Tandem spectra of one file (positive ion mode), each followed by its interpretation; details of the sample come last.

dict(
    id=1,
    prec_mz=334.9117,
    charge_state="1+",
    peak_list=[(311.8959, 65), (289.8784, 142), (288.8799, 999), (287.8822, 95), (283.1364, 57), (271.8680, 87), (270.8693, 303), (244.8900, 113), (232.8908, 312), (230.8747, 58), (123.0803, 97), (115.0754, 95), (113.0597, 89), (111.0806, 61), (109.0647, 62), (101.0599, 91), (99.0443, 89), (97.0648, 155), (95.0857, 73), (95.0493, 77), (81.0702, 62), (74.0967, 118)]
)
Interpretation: Reads as inorganic or metal-containing ion. Retention 143 s.

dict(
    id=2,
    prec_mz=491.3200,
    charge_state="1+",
    peak_list=[(491.3208, 999, "C24H44N4NaO5+ (precursor)"), (463.3265, 18, "C23H44N4NaO4+ (CO lost)"), (449.3118, 20), (447.3451, 24), (329.2228, 17), (134.9728, 51), (133.0857, 128), (131.0702, 21, "C6H11O3+"), (129.1024, 72, "C6H13N2O+"), (120.0808, 53, "C8H10N+"), (116.9624, 32), (110.0715, 28, "C5H8N3+"), (103.0392, 23, "C4H7O3+"), (89.0597, 203), (87.0442, 163, "C4H7O2+"), (86.0966, 141, "C5H12N+"), (84.0809, 78, "C5H10N+"), (74.0967, 70, "C4H12N+"), (73.0287, 24, "C3H5O2+"), (72.0812, 105, "C4H10N+"), (70.0654, 124, "C4H8N+"), (58.9609, 22)]
)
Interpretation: Tentative composition C24H44N4NaO5+. Another ion of the same compound would help confirm this. Retention 153 s.

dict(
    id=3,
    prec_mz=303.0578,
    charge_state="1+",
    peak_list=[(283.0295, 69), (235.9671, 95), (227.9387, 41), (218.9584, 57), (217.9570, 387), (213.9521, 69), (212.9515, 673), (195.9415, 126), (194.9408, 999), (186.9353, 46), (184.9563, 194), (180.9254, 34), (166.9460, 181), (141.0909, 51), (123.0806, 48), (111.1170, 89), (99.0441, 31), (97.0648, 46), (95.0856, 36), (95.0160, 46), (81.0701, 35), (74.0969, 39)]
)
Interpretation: Reads as inorganic or metal-containing ion. Retention 148 s.

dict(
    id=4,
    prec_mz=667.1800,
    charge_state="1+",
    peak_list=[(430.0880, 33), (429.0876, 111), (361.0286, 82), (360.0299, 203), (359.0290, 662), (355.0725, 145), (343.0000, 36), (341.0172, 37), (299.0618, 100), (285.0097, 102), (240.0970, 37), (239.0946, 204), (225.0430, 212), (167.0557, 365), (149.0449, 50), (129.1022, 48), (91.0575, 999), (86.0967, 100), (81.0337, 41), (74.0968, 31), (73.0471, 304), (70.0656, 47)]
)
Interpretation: Reads as siloxane background ion. Retention 143 s.

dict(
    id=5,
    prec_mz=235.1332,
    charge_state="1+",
    peak_list=[(235.1331, 400, "C14H19O3+ (precursor)"), (217.1241, 107), (213.9413, 318), (212.9510, 68), (201.1302, 68), (195.0881, 165), (194.9405, 97), (193.0862, 128, "C11H13O3+ (C3H6 lost)"), (180.0768, 232), (179.1066, 342, "C11H15O2+ (C3H4O lost)"), (179.0705, 999, "C10H11O3+ (C4H8 lost)"), (177.0912, 131, "C11H13O2+ (C3H6O lost)"), (161.0600, 88, "C10H9O2+ (C4H10O lost)"), (151.0756, 174, "C9H11O2+ (C5H8O lost)"), (137.0961, 129, "C9H13O+ (C5H6O2 lost)"), (115.9644, 77), (113.0600, 72, "C6H9O2+ (C8H10O lost)"), (101.0598, 182, "C5H9O2+ (C9H10O lost)"), (95.0162, 121), (73.0652, 642, "C4H9O+ (C10H10O2 lost)"), (57.0704, 135, "C4H9+ (C10H10O3 lost)"), (55.0548, 146, "C4H7+ (C10H12O3 lost)")]
)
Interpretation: C14H19O3+; most likely C14H18O3 as [M+H]+. No structure assigned. Retention 155 s.

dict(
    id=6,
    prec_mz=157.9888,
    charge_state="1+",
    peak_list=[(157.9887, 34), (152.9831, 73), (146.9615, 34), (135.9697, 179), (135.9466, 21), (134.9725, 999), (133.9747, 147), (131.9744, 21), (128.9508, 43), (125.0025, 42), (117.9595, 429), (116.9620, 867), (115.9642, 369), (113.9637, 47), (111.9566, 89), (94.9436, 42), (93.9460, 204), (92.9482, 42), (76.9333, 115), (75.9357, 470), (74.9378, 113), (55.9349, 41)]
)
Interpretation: Reads as inorganic or metal-containing ion. Retention 157 s.

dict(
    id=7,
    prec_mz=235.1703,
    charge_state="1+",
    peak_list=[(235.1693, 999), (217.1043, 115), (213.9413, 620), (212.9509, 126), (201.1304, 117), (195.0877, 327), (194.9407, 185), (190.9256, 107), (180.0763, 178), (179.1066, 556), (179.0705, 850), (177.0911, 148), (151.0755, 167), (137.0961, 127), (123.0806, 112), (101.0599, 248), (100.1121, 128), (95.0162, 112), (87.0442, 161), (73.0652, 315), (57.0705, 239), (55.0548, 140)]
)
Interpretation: Tentative composition C15H23O2+. A better scan would help confirm this. Retention 144 s.

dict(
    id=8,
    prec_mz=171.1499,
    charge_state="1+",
    peak_list=[(171.1494, 999, "C9H19N2O+ (precursor)"), (150.0143, 251), (149.9612, 89), (148.9775, 219), (125.0963, 102, "C8H13O+ (CH6N2 lost)"), (122.0193, 116), (111.0805, 89, "C7H11O+ (C2H8N2 lost)"), (109.9588, 300), (109.1013, 522, "C8H13+ (CH6N2O lost)"), (107.0856, 90, "C8H11+ (CH8N2O lost)"), (95.0856, 150, "C7H11+ (C2H8N2O lost)"), (95.0160, 88), (93.0700, 100, "C7H9+ (C2H10N2O lost)"), (89.0711, 765, "C3H9N2O+ (C6H10 lost)"), (88.9528, 186), (84.9599, 91), (83.0858, 221, "C6H11+ (C3H8N2O lost)"), (81.0701, 102, "C6H9+ (C3H10N2O lost)"), (72.0447, 439, "C3H6NO+ (C6H13N lost)"), (69.0701, 88, "C5H9+ (C4H10N2O lost)"), (67.0546, 224, "C5H7+ (C4H12N2O lost)"), (55.0548, 141, "C4H7+ (C5H12N2O lost)")]
)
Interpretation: Tentative composition C9H19N2O+. Retention 142 s.

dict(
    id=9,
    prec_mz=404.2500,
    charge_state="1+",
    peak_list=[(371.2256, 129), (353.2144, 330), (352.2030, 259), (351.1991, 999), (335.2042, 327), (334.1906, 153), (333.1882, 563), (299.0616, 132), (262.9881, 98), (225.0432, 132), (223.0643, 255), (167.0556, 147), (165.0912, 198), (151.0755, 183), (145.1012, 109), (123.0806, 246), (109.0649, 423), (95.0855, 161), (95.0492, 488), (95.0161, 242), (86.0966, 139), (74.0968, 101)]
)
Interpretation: Low-mass fragments fit 145.1012 C11H13+, 95.0855 C7H11+, 86.0966 C5H12N+, 74.0968 C4H12N+. No confident formula. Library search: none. Retention 152 s.

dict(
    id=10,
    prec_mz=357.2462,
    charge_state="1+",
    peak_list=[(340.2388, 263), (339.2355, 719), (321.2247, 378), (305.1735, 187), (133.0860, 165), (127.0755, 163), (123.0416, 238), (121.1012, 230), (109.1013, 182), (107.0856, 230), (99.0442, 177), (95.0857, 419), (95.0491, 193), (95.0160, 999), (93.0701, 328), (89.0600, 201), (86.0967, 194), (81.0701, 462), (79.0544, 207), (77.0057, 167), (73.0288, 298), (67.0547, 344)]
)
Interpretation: Losses from the precursor: H2O to 339.2355, 2 H2O to 321.2247. Low-mass fragments fit 121.1012 C9H13+, 109.1013 C8H13+, 107.0856 C8H11+, 95.0857 C7H11+, 93.0701 C7H9+, 89.0600 C4H9O2+, 86.0967 C5H12N+, 81.0701 C6H9+, 79.0544 C6H7+, 73.0288 C3H5O2+, 67.0547 C5H7+. Commonly read as 89.0600 (polyethylene glycol unit), 86.0967 (leucine or isoleucine immonium), though other structures fit. No confident formula. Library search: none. Retention 151 s.

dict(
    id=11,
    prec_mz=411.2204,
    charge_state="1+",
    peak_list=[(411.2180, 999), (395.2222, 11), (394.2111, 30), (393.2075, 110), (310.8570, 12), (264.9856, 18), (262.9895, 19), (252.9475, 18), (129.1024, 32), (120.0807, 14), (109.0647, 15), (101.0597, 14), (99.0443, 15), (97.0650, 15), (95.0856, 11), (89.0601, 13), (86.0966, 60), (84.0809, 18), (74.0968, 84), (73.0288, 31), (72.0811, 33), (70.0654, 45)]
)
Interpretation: Formula candidates: C23H28FN4O2+ (79% of fragment height). If right, neutral C23H27FN4O2, [M+H]+. Assuming C23H28FN4O2+: main product ions: 393.2075 C23H26FN4O+, 129.1024 C6H13N2O+, 120.0807 C8H10N+, 109.0647 C7H9O+, 101.0597 C5H9O2+, 99.0443 C5H7O2+, 97.0650 C6H9O+, 95.0856 C7H11+, 86.0966 C5H12N+, 84.0809 C5H10N+, 74.0968 C4H12N+, 73.0288 C3H5O2+, 72.0811 C4H10N+, 70.0654 C4H8N+. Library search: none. Retention 152 s.

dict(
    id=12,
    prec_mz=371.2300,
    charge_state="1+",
    peak_list=[(353.2152, 235), (336.2056, 160), (335.2037, 468), (327.2010, 296, "C15H27N4O4+ (C2H4O lost)"), (285.0092, 162), (177.1131, 162), (149.0963, 127, "C10H13O+"), (133.0861, 610), (131.0858, 111, "C10H11+"), (123.0806, 177, "C8H11O+"), (109.0650, 170, "C7H9O+"), (105.0700, 115, "C8H9+"), (95.0856, 168, "C7H11+"), (95.0494, 217, "C6H7O+"), (95.0160, 380), (93.0702, 127, "C7H9+"), (91.0581, 381), (89.0599, 999), (81.0701, 184, "C6H9+"), (73.0472, 132), (73.0288, 657, "C3H5O2+"), (67.0547, 124, "C5H7+")]
)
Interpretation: Tentative composition C17H31N4O5+. This spectrum alone may not be enough to confirm it. Retention 143 s.

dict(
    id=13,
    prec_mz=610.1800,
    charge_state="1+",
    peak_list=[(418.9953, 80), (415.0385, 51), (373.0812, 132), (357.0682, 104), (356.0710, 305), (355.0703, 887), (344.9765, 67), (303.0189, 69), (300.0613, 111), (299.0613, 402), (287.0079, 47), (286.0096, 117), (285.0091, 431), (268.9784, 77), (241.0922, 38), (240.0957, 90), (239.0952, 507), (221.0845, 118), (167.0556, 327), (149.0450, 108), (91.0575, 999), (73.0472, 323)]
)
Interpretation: Reads as siloxane background ion. Retention 142 s.

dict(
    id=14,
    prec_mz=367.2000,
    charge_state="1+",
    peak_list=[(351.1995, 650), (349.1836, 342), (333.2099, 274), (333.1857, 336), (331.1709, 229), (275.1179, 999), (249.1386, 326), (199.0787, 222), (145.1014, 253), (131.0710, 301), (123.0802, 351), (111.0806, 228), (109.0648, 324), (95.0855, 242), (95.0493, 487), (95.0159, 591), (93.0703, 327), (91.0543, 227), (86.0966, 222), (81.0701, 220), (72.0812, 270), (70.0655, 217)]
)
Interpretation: Low-mass fragments fit 145.1014 C11H13+, 131.0710 C6H11O3+, 95.0855 C7H11+, 93.0703 C7H9+, 91.0543 C7H7+, 86.0966 C5H12N+, 81.0701 C6H9+, 72.0812 C4H10N+, 70.0655 C4H8N+. Commonly read as 91.0543 (benzyl or tropylium), 86.0966 (leucine or isoleucine immonium), 70.0655 (proline immonium), though other structures fit. No confident formula. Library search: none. Retention 144 s.

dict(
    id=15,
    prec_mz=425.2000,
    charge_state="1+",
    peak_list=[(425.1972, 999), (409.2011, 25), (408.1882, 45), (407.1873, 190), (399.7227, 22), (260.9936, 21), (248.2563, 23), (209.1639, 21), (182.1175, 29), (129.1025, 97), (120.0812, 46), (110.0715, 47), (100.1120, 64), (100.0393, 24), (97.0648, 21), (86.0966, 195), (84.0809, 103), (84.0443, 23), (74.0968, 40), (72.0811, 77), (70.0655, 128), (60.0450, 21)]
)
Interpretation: Low-mass fragments fit 129.1025 C6H13N2O+, 120.0812 C8H10N+, 100.1120 C6H14N+, 100.0393 C4H6NO2+, 86.0966 C5H12N+, 84.0809 C5H10N+, 84.0443 C4H6NO+, 74.0968 C4H12N+, 72.0811 C4H10N+, 70.0655 C4H8N+, 60.0450 C2H6NO+. Commonly read as 120.0812 (phenylalanine immonium), 86.0966 (leucine or isoleucine immonium), 84.0809 (lysine or pipecolate immonium), though other structures fit. Formula candidates: C25H30ClN2O2+ (78% of fragment height). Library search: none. Retention 141 s.

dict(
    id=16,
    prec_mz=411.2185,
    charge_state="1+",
    peak_list=[(411.2189, 999, "C23H28FN4O2+ (precursor)"), (394.2107, 29), (393.2093, 108, "C23H26FN4O+ (H2O lost)"), (266.1301, 19), (264.9853, 75), (263.9894, 27), (262.9882, 28), (252.9485, 22), (243.8943, 19), (149.0235, 26), (129.1027, 84, "C6H13N2O+"), (123.0808, 22), (120.0809, 35, "C8H10N+"), (102.0551, 19, "C4H8NO2+"), (99.0442, 25, "C5H7O2+"), (86.0965, 160, "C5H12N+"), (84.0811, 91, "C5H10N+"), (81.0338, 21), (74.0969, 80, "C4H12N+"), (72.0813, 87, "C4H10N+"), (70.0655, 119, "C4H8N+"), (58.0657, 28, "C3H8N+")]
)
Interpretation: Tentative composition C23H28FN4O2+. Retention 140 s.

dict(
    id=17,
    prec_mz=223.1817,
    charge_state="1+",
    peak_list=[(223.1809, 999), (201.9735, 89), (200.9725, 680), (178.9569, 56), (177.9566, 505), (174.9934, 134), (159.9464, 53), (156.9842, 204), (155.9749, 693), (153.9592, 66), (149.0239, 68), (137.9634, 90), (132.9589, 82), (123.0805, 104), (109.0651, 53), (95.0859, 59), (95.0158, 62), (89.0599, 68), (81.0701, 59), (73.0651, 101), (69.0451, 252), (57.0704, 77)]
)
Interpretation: Tentative composition C13H23N2O+. This spectrum alone may not be enough to confirm it. Much of the strong signal is not assigned to this ion. Retention 152 s.

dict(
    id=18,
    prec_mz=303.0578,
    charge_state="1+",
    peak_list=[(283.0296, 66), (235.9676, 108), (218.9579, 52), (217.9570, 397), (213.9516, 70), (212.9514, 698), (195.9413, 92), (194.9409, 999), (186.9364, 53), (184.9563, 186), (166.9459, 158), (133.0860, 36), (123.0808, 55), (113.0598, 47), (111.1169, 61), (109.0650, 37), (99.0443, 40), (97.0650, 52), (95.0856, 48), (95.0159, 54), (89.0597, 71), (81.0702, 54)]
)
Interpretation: Reads as inorganic or metal-containing ion. Retention 158 s.

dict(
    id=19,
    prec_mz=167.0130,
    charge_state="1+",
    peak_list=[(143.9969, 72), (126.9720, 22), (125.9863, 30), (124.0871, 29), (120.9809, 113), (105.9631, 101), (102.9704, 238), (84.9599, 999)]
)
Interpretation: Reads as inorganic or metal-containing ion. Retention 151 s.

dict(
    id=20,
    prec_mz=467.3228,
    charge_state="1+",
    peak_list=[(467.3235, 846, "C24H43N4O5+ (precursor)"), (451.3209, 113), (450.3157, 267), (449.3123, 782, "C24H41N4O4+ (H2O lost)"), (355.2426, 110), (354.2389, 436, "C18H32N3O4+ (C6H11NO lost)"), (337.2112, 271, "C18H29N2O4+ (C6H14N2O lost)"), (227.1760, 161, "C12H23N2O2+"), (224.1282, 183, "C12H18NO3+"), (211.1526, 142), (210.1492, 999, "C12H20NO2+"), (209.1645, 152, "C12H21N2O+"), (205.1339, 105, "C12H17N2O+"), (182.1543, 164, "C11H20NO+"), (129.1024, 114, "C6H13N2O+"), (128.0708, 187, "C6H10NO2+"), (100.1122, 239, "C6H14N+"), (97.0648, 218, "C6H9O+"), (96.0809, 410, "C6H10N+"), (86.0966, 129, "C5H12N+"), (84.0811, 150, "C5H10N+"), (70.0654, 101, "C4H8N+")]
)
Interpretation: C24H43N4O5+; most likely C24H42N4O5 as [M+H]+. No structure assigned. Retention 147 s.

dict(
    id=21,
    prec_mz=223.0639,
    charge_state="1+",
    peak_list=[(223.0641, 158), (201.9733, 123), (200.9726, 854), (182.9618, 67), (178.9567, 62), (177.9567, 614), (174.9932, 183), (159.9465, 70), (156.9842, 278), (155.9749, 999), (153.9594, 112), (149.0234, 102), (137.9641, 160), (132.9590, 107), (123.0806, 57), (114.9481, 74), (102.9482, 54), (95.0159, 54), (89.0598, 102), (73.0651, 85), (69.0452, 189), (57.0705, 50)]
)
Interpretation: Low-mass fragments fit 89.0598 C4H9O2+, 73.0651 C4H9O+, 69.0452 C3H5N2+. No confident formula. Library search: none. Retention 141 s.

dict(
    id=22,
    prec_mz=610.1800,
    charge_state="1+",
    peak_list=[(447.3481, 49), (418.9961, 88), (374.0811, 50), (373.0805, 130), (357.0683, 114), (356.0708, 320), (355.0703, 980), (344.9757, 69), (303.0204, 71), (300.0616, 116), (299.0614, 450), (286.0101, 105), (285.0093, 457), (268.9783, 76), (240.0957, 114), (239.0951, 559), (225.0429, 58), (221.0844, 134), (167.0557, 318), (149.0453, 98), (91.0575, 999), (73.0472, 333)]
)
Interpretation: Reads as siloxane background ion. Retention 153 s.

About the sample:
Mass spectrometer: Q Exactive
Preparation in this study: Thermo Vanquish UHPLC coupled to Q Exactive, data-dependent acquisition, positive ionisation mode.
Method: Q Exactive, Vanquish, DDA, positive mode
Project: cyclic peptide 94NPD2 - positive mode
Tags: gnps
